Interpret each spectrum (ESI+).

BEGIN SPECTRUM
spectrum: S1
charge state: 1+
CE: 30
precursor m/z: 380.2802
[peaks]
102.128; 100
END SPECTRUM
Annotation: Best ion formula, uncertain: C22H38NO4+. Estimated probability 0.78. Observed at 12.4 min.
Fragment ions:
- 102.128 = C6H16N+

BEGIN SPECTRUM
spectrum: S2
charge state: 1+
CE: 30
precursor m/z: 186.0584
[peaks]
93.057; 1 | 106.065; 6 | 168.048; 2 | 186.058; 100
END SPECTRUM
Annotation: Best ion formula, uncertain: C8H12NO2S+. This spectrum alone may not be enough to confirm it. Estimated probability 0.82. Observed at 12.3 min.
Fragment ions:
- 186.058 = precursor
- 168.048 = C8H10NOS+
- 106.065 = C7H8N+
- 93.057 = C6H7N+•

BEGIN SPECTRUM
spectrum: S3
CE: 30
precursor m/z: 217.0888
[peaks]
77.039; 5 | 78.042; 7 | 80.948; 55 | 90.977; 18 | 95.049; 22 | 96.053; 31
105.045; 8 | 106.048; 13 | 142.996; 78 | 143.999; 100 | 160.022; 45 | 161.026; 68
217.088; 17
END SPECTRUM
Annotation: Losses from the precursor: C4H8 to 161.026. By mass alone: 95.049 C6H7O+. Observed at 12.5 min.

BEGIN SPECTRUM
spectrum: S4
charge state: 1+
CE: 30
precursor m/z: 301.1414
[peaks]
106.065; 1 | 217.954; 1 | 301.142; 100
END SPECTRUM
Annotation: The ion is C16H22NaO4+. Another ion of the same compound would help confirm this. Observed at 12.4 min.

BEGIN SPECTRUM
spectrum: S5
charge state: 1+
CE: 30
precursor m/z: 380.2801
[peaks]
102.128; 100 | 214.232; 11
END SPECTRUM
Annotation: The ion is C22H38NO4+. A better scan would help confirm this. Estimated probability 0.92. Observed at 12.3 min.
Fragment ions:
- 102.128 = C6H16N+

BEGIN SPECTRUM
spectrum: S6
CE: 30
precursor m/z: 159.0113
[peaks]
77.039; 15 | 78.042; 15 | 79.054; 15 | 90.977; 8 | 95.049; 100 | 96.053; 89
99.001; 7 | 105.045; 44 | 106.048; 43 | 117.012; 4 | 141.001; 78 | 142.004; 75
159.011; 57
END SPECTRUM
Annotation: Benzenesulfonic acid, O=S(=O)(O)c1ccccc1; C6H6O3S, [M+H]+. No standard was run. Much of the strong signal is not assigned to this ion. Observed at 12.4 min.

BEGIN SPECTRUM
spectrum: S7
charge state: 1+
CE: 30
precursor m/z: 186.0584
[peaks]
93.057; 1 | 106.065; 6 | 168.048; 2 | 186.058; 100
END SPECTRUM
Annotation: Best ion formula, uncertain: C8H12NO2S+. This spectrum alone may not be enough to confirm it. Estimated probability 0.82. Observed at 12.4 min.
Fragment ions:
- 186.058 = precursor
- 168.048 = C8H10NOS+
- 106.065 = C7H8N+
- 93.057 = C6H7N+•

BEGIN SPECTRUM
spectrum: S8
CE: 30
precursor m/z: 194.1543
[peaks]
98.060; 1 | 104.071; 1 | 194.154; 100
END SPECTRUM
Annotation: Best ion formula, uncertain: C12H20NO+. Observed at 12.4 min.

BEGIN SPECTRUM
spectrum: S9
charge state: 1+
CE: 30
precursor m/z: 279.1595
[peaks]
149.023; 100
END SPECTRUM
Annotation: Tentatively Dibutyl phthalate, CCCCOC(=O)c1ccccc1C(=O)OCCCC or a related isomer (C16H22O4, [M+H]+). Class: Benzene and substituted derivatives. Estimated probability 0.61. Observed at 12.4 min.
Ranked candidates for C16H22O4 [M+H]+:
- Dibutyl phthalate, CCCCOC(=O)c1ccccc1C(=O)OCCCC: 47%
- Diisobutyl phthalate, CC(C)COC(=O)c1ccccc1C(=O)OCC(C)C: 6%
- Octyl hydrogen phthalate, CCCCCCCCOC(=O)c1ccccc1C(=O)O: 5%
- not listed: 42%
Fragment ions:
- 149.023 = C8H5O3+

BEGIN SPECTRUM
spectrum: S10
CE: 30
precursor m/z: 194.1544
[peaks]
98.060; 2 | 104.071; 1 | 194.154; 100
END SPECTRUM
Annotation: Best ion formula, uncertain: C12H20NO+. Estimated probability 0.78. Observed at 12.4 min.
Fragment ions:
- 194.154 = precursor
- 98.060 = C5H8NO+

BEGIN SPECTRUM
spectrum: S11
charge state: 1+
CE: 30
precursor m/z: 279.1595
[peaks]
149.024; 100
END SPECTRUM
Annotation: Tentatively Dibutyl phthalate, CCCCOC(=O)c1ccccc1C(=O)OCCCC or a related isomer (C16H22O4, [M+H]+). Class: Benzene and substituted derivatives. Estimated probability 0.53. Observed at 12.4 min.
Ranked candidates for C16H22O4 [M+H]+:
- Dibutyl phthalate, CCCCOC(=O)c1ccccc1C(=O)OCCCC: 47%
- Diisobutyl phthalate, CC(C)COC(=O)c1ccccc1C(=O)OCC(C)C: 5%
- Octyl hydrogen phthalate, CCCCCCCCOC(=O)c1ccccc1C(=O)O: 4%
- not listed: 44%
Fragment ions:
- 149.024 = C8H5O3+

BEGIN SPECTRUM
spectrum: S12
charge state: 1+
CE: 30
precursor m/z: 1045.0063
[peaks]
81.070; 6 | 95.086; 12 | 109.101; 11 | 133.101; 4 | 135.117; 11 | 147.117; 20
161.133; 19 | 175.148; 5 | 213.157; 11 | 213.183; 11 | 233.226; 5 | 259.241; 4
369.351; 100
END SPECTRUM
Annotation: By mass alone: 161.133 C12H17+, 147.117 C11H15+, 135.117 C10H15+, 109.101 C8H13+, 95.086 C7H11+, 81.070 C6H9+. Observed at 12.4 min.

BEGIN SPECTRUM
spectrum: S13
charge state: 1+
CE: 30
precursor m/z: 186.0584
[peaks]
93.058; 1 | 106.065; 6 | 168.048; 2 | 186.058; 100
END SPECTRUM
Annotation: Best ion formula, uncertain: C8H12NO2S+. This spectrum alone may not be enough to confirm it. Estimated probability 0.82. Observed at 12.5 min.
Fragment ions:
- 186.058 = precursor
- 168.048 = C8H10NOS+
- 106.065 = C7H8N+
- 93.058 = C6H7N+•

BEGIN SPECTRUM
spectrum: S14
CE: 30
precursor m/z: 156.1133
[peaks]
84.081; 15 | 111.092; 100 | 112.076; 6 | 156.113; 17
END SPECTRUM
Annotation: C7H14N3O+; most likely C7H13N3O as [M+H]+. No structure assigned. Class: Carboxylic acids and derivatives. Estimated probability 0.71. Observed at 12.5 min.
Fragment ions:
- 156.113 = precursor
- 112.076 = C6H10NO+
- 111.092 = C6H11N2+
- 84.081 = C5H10N+

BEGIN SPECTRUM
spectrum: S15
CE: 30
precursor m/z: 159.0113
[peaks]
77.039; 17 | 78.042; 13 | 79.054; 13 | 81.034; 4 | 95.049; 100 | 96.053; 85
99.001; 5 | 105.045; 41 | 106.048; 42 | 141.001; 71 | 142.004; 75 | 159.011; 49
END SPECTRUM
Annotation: Benzenesulfonic acid, O=S(=O)(O)c1ccccc1; C6H6O3S, [M+H]+. No standard was run. Much of the strong signal is not assigned to this ion. Observed at 12.3 min.

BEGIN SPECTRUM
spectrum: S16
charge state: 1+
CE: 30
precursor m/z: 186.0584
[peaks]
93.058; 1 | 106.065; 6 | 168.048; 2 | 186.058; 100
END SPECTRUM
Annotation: Best ion formula, uncertain: C8H12NO2S+. This spectrum alone may not be enough to confirm it. Estimated probability 0.82. Observed at 12.4 min.
Fragment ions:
- 186.058 = precursor
- 168.048 = C8H10NOS+
- 106.065 = C7H8N+
- 93.058 = C6H7N+•

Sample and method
Organism or sample type: Arabidopsis thaliana
Mass spectrometer: Thermo Q Exactive HF hybrid Orbitrap
Sample: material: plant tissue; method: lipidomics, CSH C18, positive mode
Study: Arabidopsis Nit1 knockout metabolomics
Accession: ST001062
